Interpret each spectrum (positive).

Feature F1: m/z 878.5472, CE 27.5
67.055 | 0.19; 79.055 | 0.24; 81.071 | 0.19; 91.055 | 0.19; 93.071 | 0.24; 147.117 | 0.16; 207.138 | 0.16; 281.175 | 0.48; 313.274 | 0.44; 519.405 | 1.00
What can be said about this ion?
C44H80NO16+; most likely C44H76O16 as [M+NH4]+. No structure assigned. Confidence 0.77.
Peaks:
- m/z 67.055 C5H7+
- m/z 79.055 C6H7+
- m/z 81.071 C6H9+
- m/z 91.055 C7H7+
- m/z 93.071 C7H9+
- m/z 147.117 C11H15+
- m/z 207.138 C13H19O2+
- m/z 281.175 C16H25O4+
- m/z 313.274 C19H37O3+
- m/z 519.405 C32H55O5+

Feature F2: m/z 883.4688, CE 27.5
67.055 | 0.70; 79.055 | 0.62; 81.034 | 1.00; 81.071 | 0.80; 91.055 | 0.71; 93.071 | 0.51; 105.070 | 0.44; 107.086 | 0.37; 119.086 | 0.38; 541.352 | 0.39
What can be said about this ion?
Ion formula probably C45H71O17+. Confidence 0.84.
Peaks:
- m/z 67.055 C5H7+
- m/z 79.055 C6H7+
- m/z 81.034 C5H5O+
- m/z 81.071 C6H9+
- m/z 91.055 C7H7+
- m/z 93.071 C7H9+
- m/z 105.070 C8H9+
- m/z 107.086 C8H11+
- m/z 119.086 C9H11+
- m/z 541.352 C33H49O6+

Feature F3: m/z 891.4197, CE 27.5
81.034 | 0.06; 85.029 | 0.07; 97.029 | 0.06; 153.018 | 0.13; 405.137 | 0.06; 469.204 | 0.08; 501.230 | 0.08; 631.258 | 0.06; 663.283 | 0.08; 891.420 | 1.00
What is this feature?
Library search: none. Formula: undetermined. Low-mass fragments fit 97.029 C5H5O2+.

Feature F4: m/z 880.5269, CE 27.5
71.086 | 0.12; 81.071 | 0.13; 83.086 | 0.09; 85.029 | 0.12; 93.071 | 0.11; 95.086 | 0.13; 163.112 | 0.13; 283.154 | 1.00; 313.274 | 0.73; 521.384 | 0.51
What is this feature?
C43H78NO17+; most likely C43H74O17 as [M+NH4]+. No structure assigned. Confidence 0.77.
Peaks:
- m/z 71.086 C5H11+
- m/z 81.071 C6H9+
- m/z 83.086 C6H11+
- m/z 85.029 C4H5O2+
- m/z 93.071 C7H9+
- m/z 95.086 C7H11+
- m/z 163.112 C11H15O+
- m/z 283.154 C15H23O5+
- m/z 313.274 C19H37O3+
- m/z 521.384 C31H53O6+

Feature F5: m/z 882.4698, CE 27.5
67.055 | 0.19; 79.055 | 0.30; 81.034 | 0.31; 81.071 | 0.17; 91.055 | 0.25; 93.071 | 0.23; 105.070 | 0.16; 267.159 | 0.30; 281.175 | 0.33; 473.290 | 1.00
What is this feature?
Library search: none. Formula: undetermined. Low-mass fragments fit 105.070 C8H9+, 93.071 C7H9+, 91.055 C7H7+. Commonly read as 91.055 (benzyl or tropylium), though other structures fit.

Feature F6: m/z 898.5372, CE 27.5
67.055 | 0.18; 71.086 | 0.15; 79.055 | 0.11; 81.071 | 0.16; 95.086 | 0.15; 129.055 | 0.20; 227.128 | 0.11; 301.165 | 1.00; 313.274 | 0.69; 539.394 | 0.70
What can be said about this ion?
C43H80NO18+; most likely C43H76O18 as [M+NH4]+. No structure assigned. Confidence 0.90.
Peaks:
- m/z 67.055 C5H7+
- m/z 71.086 C5H11+
- m/z 79.055 C6H7+
- m/z 81.071 C6H9+
- m/z 95.086 C7H11+
- m/z 129.055 C6H9O3+
- m/z 227.128 C12H19O4+
- m/z 301.165 C15H25O6+
- m/z 313.274 C19H37O3+
- m/z 539.394 C31H55O7+

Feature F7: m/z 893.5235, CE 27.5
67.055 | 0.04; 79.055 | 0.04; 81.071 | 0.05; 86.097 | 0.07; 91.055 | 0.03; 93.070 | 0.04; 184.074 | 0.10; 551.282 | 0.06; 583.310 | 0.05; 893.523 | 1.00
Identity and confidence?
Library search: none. Formula: undetermined. Low-mass fragments fit 93.070 C7H9+, 91.055 C7H7+, 86.097 C5H12N+. Commonly read as 91.055 (benzyl or tropylium), though other structures fit.

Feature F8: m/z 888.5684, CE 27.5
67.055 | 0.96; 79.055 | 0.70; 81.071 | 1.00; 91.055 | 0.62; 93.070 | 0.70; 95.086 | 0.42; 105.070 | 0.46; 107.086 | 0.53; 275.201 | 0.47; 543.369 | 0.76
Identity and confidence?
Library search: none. Formula: undetermined. Low-mass fragments fit 107.086 C8H11+, 105.070 C8H9+, 95.086 C7H11+, 93.070 C7H9+, 91.055 C7H7+. Commonly read as 91.055 (benzyl or tropylium), though other structures fit.

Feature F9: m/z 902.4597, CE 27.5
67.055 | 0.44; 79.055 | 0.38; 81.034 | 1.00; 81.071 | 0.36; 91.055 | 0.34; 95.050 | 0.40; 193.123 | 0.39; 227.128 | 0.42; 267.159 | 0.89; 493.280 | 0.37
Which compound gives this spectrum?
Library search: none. Formula: undetermined. Low-mass fragments fit 95.050 C6H7O+, 91.055 C7H7+. Commonly read as 91.055 (benzyl or tropylium), though other structures fit.

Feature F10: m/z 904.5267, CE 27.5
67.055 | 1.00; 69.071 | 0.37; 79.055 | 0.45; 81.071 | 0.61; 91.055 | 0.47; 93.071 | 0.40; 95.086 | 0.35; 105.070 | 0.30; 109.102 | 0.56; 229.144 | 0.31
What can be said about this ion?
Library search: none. Formula: undetermined. Low-mass fragments fit 109.102 C8H13+, 105.070 C8H9+, 95.086 C7H11+, 93.071 C7H9+, 91.055 C7H7+. Commonly read as 91.055 (benzyl or tropylium), though other structures fit.

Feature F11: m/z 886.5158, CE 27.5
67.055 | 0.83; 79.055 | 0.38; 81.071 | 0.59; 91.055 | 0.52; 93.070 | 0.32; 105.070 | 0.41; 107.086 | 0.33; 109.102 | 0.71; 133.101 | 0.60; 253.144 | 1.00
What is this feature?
C45H76NO16+; most likely C45H72O16 as [M+NH4]+. No structure assigned. Confidence 0.78.
Peaks:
- m/z 67.055 C5H7+
- m/z 79.055 C6H7+
- m/z 81.071 C6H9+
- m/z 91.055 C7H7+
- m/z 93.070 C7H9+
- m/z 105.070 C8H9+
- m/z 107.086 C8H11+
- m/z 109.102 C8H13+
- m/z 133.101 C10H13+
- m/z 253.144 C14H21O4+

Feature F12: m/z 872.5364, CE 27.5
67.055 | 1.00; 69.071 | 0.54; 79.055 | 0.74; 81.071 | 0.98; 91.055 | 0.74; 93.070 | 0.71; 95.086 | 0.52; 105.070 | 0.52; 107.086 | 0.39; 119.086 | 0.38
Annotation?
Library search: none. Formula: undetermined. Low-mass fragments fit 119.086 C9H11+, 107.086 C8H11+, 105.070 C8H9+, 95.086 C7H11+, 93.070 C7H9+, 91.055 C7H7+. Commonly read as 91.055 (benzyl or tropylium), though other structures fit.

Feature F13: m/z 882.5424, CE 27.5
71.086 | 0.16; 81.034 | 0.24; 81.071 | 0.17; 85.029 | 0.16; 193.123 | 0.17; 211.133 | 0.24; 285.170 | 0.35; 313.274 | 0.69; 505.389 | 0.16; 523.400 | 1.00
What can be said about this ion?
C43H80NO17+; most likely C43H76O17 as [M+NH4]+. No structure assigned. Confidence 0.81.
Peaks:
- m/z 71.086 C5H11+
- m/z 81.034 C5H5O+
- m/z 81.071 C6H9+
- m/z 85.029 C4H5O2+
- m/z 193.123 C12H17O2+
- m/z 211.133 C12H19O3+
- m/z 285.170 C15H25O5+
- m/z 313.274 C19H37O3+
- m/z 505.389 C31H53O5+
- m/z 523.400 C31H55O6+

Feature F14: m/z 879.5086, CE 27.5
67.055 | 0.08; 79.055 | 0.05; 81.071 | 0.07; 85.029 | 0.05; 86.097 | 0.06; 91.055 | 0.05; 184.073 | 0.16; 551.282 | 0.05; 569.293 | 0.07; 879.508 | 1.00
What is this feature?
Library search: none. Formula: undetermined. Low-mass fragments fit 91.055 C7H7+, 86.097 C5H12N+, 85.029 C4H5O2+, 81.071 C6H9+. Commonly read as 91.055 (benzyl or tropylium), though other structures fit.

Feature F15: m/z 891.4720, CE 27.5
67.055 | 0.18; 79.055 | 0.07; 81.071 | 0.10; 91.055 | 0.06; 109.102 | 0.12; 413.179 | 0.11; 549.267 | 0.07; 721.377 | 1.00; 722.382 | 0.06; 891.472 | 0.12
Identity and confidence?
C45H72NaO16+; most likely C45H72O16 as [M+Na]+. No structure assigned. Confidence 0.77.
Peaks:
- m/z 67.055 C5H7+
- m/z 79.055 C6H7+
- m/z 81.071 C6H9+
- m/z 91.055 C7H7+
- m/z 109.102 C8H13+
- m/z 413.179 C18H30NaO9+
- m/z 549.267 C27H42NaO10+
- m/z 721.377 C36H58NaO13+
- m/z 891.472 C45H72NaO16+ precursor

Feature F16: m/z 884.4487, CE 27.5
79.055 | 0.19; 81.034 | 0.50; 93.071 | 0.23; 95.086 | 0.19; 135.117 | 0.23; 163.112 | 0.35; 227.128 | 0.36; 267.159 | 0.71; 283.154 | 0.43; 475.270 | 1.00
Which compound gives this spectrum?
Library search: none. Formula: undetermined. Low-mass fragments fit 163.112 C11H15O+, 135.117 C10H15+, 95.086 C7H11+, 93.071 C7H9+.

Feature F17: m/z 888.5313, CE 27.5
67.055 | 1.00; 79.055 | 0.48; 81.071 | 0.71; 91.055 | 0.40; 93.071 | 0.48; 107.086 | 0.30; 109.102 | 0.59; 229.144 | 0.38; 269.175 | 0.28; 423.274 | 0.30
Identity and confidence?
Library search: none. Formula: undetermined. Low-mass fragments fit 109.102 C8H13+, 107.086 C8H11+, 93.071 C7H9+, 91.055 C7H7+. Commonly read as 91.055 (benzyl or tropylium), though other structures fit.

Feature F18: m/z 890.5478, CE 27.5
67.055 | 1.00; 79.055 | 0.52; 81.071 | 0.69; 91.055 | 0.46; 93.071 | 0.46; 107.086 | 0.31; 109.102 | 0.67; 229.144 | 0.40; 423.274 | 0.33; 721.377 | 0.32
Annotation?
Ion formula probably C45H80NO16+. Confidence 0.56.
Peaks:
- m/z 67.055 C5H7+
- m/z 79.055 C6H7+
- m/z 81.071 C6H9+
- m/z 91.055 C7H7+
- m/z 93.071 C7H9+
- m/z 107.086 C8H11+
- m/z 109.102 C8H13+
- m/z 229.144 C12H21O4+
- m/z 423.274 C24H39O6+

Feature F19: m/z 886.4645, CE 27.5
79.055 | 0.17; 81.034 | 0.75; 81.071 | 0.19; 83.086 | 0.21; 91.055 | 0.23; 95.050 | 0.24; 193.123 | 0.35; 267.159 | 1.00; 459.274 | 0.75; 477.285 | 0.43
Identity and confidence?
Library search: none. Formula: undetermined. Low-mass fragments fit 95.050 C6H7O+, 91.055 C7H7+. Commonly read as 91.055 (benzyl or tropylium), though other structures fit.

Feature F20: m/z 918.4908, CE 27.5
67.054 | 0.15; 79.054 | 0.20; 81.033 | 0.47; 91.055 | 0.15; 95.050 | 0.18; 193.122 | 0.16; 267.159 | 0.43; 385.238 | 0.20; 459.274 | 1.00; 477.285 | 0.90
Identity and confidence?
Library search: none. Formula: undetermined. Low-mass fragments fit 95.050 C6H7O+, 91.055 C7H7+, 81.033 C5H5O+, 79.054 C6H7+, 67.054 C5H7+.

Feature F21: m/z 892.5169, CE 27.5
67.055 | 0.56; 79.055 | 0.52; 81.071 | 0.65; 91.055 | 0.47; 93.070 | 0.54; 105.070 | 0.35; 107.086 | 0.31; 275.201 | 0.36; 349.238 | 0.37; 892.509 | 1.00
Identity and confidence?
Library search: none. Formula: undetermined. Low-mass fragments fit 107.086 C8H11+, 105.070 C8H9+, 93.070 C7H9+, 91.055 C7H7+. Commonly read as 91.055 (benzyl or tropylium), though other structures fit.

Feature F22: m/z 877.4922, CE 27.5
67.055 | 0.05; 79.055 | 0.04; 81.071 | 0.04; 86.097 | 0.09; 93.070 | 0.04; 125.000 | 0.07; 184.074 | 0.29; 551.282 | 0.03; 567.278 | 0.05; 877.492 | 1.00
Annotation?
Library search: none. Formula: undetermined. Low-mass fragments fit 93.070 C7H9+.

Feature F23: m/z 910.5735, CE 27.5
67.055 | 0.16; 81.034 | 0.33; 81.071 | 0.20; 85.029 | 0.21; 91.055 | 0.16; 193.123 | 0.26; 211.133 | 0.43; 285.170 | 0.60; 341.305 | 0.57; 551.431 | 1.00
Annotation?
C45H84NO17+; most likely C45H80O17 as [M+NH4]+. No structure assigned. Confidence 0.81.
Peaks:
- m/z 67.055 C5H7+
- m/z 81.034 C5H5O+
- m/z 81.071 C6H9+
- m/z 85.029 C4H5O2+
- m/z 91.055 C7H7+
- m/z 193.123 C12H17O2+
- m/z 211.133 C12H19O3+
- m/z 285.170 C15H25O5+
- m/z 341.305 C21H41O3+
- m/z 551.431 C33H59O6+

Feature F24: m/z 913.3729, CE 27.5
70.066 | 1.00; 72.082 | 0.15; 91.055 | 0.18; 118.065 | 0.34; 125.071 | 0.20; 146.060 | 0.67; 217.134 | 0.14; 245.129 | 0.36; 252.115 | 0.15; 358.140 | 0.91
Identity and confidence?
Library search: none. Formula: undetermined. Low-mass fragments fit 125.071 C6H9N2O+, 118.065 C8H8N+, 91.055 C7H7+. Commonly read as 91.055 (benzyl or tropylium), though other structures fit.

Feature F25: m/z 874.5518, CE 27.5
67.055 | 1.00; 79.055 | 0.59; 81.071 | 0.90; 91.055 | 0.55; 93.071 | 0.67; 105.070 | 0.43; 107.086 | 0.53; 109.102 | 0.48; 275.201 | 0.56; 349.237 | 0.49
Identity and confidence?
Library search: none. Formula: undetermined. Low-mass fragments fit 109.102 C8H13+, 107.086 C8H11+, 105.070 C8H9+, 93.071 C7H9+, 91.055 C7H7+. Commonly read as 91.055 (benzyl or tropylium), though other structures fit.

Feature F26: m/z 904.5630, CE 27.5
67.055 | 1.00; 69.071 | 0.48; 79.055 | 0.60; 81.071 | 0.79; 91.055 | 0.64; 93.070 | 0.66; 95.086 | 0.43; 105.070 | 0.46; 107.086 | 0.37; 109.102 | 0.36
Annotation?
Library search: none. Formula: undetermined. Low-mass fragments fit 109.102 C8H13+, 107.086 C8H11+, 105.070 C8H9+, 95.086 C7H11+, 93.070 C7H9+, 91.055 C7H7+. Commonly read as 91.055 (benzyl or tropylium), though other structures fit.

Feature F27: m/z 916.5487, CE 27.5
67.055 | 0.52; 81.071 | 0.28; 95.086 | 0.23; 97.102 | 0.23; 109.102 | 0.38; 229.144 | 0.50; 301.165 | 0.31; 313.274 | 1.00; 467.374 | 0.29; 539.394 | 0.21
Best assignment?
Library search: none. Formula: undetermined. Low-mass fragments fit 109.102 C8H13+, 97.102 C7H13+, 95.086 C7H11+.

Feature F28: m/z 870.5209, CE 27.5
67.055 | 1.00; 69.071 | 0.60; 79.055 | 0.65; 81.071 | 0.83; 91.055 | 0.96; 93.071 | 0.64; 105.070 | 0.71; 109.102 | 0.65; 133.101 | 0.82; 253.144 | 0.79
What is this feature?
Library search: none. Formula: undetermined. Low-mass fragments fit 133.101 C10H13+, 109.102 C8H13+, 105.070 C8H9+, 93.071 C7H9+, 91.055 C7H7+. Commonly read as 91.055 (benzyl or tropylium), though other structures fit.

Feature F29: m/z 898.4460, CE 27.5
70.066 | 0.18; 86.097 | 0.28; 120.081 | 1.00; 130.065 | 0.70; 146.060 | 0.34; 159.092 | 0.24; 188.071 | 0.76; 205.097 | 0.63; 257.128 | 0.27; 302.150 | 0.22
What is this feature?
Ion formula probably C46H60N9O10+. Confidence 0.82.
Peaks:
- m/z 70.066 C4H8N+
- m/z 86.097 C5H12N+
- m/z 120.081 C8H10N+
- m/z 130.065 C9H8N+
- m/z 146.060 C9H8NO+
- m/z 159.092 C10H11N2+
- m/z 188.071 C11H10NO2+
- m/z 205.097 C11H13N2O2+
- m/z 257.128 C15H17N2O2+
- m/z 302.150 C16H20N3O3+

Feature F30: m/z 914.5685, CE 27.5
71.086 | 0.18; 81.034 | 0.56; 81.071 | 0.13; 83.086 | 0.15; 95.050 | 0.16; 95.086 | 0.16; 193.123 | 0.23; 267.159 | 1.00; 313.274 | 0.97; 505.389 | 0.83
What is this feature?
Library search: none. Formula: undetermined. Low-mass fragments fit 95.086 C7H11+, 95.050 C6H7O+.

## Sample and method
Study organism: Toxicodendron succedaneum
MS platform: Q Exactive
Dataset: Reference metabolome of Toxicodendron succedaneum, several tissues, redundant spectra removed
